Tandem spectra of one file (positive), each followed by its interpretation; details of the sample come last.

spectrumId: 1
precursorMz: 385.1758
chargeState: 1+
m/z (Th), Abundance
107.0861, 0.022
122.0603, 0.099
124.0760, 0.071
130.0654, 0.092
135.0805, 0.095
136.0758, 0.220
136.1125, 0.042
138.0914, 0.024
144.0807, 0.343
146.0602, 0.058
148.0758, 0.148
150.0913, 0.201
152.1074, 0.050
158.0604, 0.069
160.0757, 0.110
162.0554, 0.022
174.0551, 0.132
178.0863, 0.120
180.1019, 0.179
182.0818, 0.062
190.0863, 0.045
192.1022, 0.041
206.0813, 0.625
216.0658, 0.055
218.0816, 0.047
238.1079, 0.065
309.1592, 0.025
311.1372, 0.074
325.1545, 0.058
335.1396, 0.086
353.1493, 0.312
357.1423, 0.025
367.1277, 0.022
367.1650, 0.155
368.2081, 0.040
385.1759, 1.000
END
C21H25N2O5+; most likely C21H24N2O5 as [M+H]+. No structure assigned. tR 2.3 min.
Peak assignments: 122.0603 C7H8NO+ | 124.0760 C7H10NO+ | 130.0654 C9H8N+ | 135.0805 C9H11O+ | 136.0758 C8H10NO+ | 136.1125 C9H14N+ | 144.0807 C10H10N+ | 146.0602 C9H8NO+ | 148.0758 C9H10NO+ | 150.0913 C9H12NO+ | 152.1074 C9H14NO+ | 158.0604 C10H8NO+ | 160.0757 C10H10NO+ | 174.0551 C10H8NO2+ | 178.0863 C10H12NO2+ | 180.1019 C10H14NO2+ | 182.0818 C9H12NO3+ | 190.0863 C11H12NO2+ | 192.1022 C11H14NO2+ | 206.0813 C11H12NO3+ | 216.0658 C12H10NO3+ | 218.0816 C12H12NO3+ | 238.1079 C12H16NO4+ | 325.1545 C19H21N2O3+ (C2H4O2 lost) | 335.1396 C20H19N2O3+ (CH6O2 lost) | 353.1493 C20H21N2O4+ (CH4O lost) | 367.1650 C21H23N2O4+ (H2O lost) | 385.1759 C21H25N2O5+ precursor

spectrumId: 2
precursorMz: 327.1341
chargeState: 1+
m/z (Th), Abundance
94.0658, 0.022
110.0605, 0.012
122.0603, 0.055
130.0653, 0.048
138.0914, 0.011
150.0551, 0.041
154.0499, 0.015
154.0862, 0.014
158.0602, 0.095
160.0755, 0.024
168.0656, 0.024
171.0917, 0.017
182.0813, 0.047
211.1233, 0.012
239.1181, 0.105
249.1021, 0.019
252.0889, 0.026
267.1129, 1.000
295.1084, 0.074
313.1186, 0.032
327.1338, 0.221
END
C18H19N2O4+; most likely C18H18N2O4 as [M+H]+. No structure assigned. tR 2.5 min.
Peak assignments: 122.0603 C7H8NO+ | 130.0653 C9H8N+ | 150.0551 C8H8NO2+ | 158.0602 C10H8NO+ | 182.0813 C9H12NO3+ | 239.1181 C15H15N2O+ (C3H4O3 lost) | 267.1129 C16H15N2O2+ (C2H4O2 lost) | 295.1084 C17H15N2O3+ (CH4O lost) | 327.1338 C18H19N2O4+ precursor
Structure candidates for C18H18N2O4 [M+H]+, most likely first: Cc1[nH]c(C=C2C(=O)Nc3cc(O)ccc32)c(C)c1CCC(=O)O: 13% | Cc1[nH]c(C=C2C(=O)Nc3ccc(O)cc32)c(C)c1CCC(=O)O: 4% | Cc1[nH]c(C=C2C(=O)Nc3c(O)cccc32)c(C)c1CCC(=O)O: 3% | COc1ccc2c(c1)NC(=O)C2=Cc1[nH]cc(CCC(=O)O)c1C: 3% | not listed: 77%

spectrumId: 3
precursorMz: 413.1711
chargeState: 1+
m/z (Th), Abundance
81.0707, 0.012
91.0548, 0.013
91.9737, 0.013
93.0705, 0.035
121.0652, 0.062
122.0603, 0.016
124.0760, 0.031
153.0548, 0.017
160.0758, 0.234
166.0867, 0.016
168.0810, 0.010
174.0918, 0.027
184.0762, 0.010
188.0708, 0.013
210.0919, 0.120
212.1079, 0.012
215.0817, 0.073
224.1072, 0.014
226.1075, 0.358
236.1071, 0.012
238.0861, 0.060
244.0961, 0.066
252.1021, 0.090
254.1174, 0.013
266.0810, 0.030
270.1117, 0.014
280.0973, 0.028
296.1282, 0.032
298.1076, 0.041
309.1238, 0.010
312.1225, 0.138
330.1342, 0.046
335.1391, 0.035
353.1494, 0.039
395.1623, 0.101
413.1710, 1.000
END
C22H25N2O6+; most likely C22H24N2O6 as [M+H]+. No structure assigned. tR 2.1 min.
Peak assignments: 93.0705 C7H9+ | 121.0652 C8H9O+ | 122.0603 C7H8NO+ | 124.0760 C7H10NO+ | 153.0548 C8H9O3+ | 160.0758 C10H10NO+ | 166.0867 C9H12NO2+ | 174.0918 C11H12NO+ | 210.0919 C14H12NO+ | 215.0817 C12H11N2O2+ | 226.1075 C11H16NO4+ | 238.0861 C15H12NO2+ | 244.0961 C11H16O6+• | 252.1021 C16H14NO2+ | 266.0810 C16H12NO3+ | 280.0973 C17H14NO3+ | 296.1282 C18H18NO3+ | 298.1076 C17H16NO4+ | 312.1225 C18H18NO4+ | 330.1342 C18H20NO5+ (C4H5NO lost) | 335.1391 C20H19N2O3+ (C2H6O3 lost) | 353.1494 C20H21N2O4+ (C2H4O2 lost) | 395.1623 C22H23N2O5+ (H2O lost) | 413.1710 C22H25N2O6+ precursor

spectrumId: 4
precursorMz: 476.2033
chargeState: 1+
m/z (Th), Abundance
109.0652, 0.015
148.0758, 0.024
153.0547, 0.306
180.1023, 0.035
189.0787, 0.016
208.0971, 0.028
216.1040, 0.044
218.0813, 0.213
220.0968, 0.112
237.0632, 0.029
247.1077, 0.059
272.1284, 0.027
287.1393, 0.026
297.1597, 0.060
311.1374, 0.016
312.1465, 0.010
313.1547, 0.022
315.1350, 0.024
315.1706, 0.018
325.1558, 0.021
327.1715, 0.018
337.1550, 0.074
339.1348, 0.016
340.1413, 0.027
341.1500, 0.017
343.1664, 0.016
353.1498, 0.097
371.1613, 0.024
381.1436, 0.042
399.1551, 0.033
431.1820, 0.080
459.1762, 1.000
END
Ion formula probably C23H30N3O8+. tR 2.2 min.
Peak assignments: 153.0547 C8H9O3+ | 216.1040 C13H14NO2+ | 218.0813 C12H12NO3+ | 220.0968 C12H14NO3+ | 247.1077 C13H15N2O3+ | 297.1597 C18H21N2O2+ | 337.1550 C20H21N2O3+ | 353.1498 C20H21N2O4+ | 431.1820 C22H27N2O7+ (CH3NO lost) | 459.1762 C23H27N2O8+ (NH3 lost)

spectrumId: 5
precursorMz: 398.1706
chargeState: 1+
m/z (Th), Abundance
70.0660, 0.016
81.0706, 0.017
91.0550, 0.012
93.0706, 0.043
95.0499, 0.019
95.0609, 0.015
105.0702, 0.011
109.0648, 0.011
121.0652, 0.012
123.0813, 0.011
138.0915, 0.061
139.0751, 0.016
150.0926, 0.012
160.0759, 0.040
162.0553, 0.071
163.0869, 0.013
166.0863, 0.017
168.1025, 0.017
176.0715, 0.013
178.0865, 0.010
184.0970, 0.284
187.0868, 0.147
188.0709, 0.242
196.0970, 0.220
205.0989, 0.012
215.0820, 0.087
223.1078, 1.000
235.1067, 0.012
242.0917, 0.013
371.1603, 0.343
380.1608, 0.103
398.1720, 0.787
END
Mass differences fit H2O to 380.1608, HCN to 371.1603. Candidate ion formulas, none certain: C21H24N3O5+ (100% of fragment height). Top candidate: [M+H]+ of C21H23N3O5. Assuming C21H24N3O5+: fragments: 380.1608 C21H22N3O4+, 371.1603 C20H23N2O5+, 223.1078 C11H15N2O3+, 215.0820 C12H11N2O2+, 196.0970 C10H14NO3+, 188.0709 C11H10NO2+, 187.0868 C11H11N2O+, 184.0970 C9H14NO3+, 162.0553 C9H8NO2+, 138.0915 C8H12NO+, 93.0706 C7H9+. tR 2.5 min.

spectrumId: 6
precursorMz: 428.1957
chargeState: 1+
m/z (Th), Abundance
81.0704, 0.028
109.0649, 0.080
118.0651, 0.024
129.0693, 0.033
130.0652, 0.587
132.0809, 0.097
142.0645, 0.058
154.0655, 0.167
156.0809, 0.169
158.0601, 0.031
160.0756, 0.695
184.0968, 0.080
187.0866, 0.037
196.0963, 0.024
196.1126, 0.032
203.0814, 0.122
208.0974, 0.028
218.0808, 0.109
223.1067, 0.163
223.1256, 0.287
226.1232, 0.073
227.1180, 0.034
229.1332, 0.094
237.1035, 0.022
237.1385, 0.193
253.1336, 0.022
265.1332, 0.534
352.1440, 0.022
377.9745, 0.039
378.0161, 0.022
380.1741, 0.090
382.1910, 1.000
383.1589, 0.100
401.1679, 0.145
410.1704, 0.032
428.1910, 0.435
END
Mass differences fit CH2O2 to 382.1910. By mass alone: 156.0809 C11H10N+, 132.0809 C9H10N+, 130.0652 C9H8N+. Possible markers: 130.0652 (indole methylene). tR 2.3 min.

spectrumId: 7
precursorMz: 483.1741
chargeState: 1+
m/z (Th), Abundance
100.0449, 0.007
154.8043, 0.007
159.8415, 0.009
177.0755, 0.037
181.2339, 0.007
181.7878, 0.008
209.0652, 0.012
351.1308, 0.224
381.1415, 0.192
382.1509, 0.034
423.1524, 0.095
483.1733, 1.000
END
Mass differences fit C2H4O2 to 423.1524, C5H8O4 to 351.1308. Candidate ion formulas, none certain: C19H31O14+ (80% of fragment height). tR 2.4 min.

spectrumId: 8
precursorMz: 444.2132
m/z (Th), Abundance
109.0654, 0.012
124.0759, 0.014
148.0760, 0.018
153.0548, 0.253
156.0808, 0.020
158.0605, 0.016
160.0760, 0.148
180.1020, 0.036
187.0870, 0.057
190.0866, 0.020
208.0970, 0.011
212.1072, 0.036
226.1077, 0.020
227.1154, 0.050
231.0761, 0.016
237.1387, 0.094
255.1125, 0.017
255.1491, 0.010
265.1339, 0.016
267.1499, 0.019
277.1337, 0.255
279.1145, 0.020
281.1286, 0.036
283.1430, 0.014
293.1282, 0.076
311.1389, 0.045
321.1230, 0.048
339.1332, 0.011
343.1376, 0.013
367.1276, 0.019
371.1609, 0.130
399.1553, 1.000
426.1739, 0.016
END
Mass differences fit C2H7N to 399.1553. Candidate ion formulas, none certain: C23H30N3O6+ (98% of fragment height). tR 2.1 min.

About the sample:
Organism: Tabernaemontana coffeoides
Instrument: Q Exactive
Material: leaves
Extract: ethyl acetate (100%)
Method: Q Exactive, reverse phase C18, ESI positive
Data set: sdiv ecometabolomics toydataset
